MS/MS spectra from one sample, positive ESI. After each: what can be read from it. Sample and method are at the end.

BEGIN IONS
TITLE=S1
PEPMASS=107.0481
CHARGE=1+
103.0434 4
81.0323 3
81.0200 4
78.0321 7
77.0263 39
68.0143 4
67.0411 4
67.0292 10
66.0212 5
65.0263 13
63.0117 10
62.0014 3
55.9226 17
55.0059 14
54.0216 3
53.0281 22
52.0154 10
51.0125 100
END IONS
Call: The ion is C7H7O+. This scan alone may not settle the call. Much of the strong signal is not assigned to this ion. Retention 0.9 min.

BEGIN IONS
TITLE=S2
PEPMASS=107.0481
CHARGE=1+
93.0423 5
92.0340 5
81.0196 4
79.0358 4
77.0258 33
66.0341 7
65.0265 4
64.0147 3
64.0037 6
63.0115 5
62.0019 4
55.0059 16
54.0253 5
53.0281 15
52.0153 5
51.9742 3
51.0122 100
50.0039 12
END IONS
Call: Best ion formula, uncertain: C7H7O+. This scan alone may not settle the call. Much of the strong signal is not assigned to this ion. Retention 1.0 min.

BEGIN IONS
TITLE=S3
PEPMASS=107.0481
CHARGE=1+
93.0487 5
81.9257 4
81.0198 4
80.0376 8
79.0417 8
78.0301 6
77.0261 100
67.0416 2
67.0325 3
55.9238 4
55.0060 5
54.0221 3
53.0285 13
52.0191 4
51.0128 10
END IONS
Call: The ion is C7H7O+. This scan alone may not settle the call. Much of the strong signal is not assigned to this ion. Retention 0.9 min.

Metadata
Organism: Antarctic bacteria
Mass spectrometer: Agilent QTOF
Sample metadata: medium: GYA; treatment: untreated control
Dataset: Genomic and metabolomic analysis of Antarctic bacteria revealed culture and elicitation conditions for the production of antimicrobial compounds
Tags: Metabolome, Antarctic, Bacteria
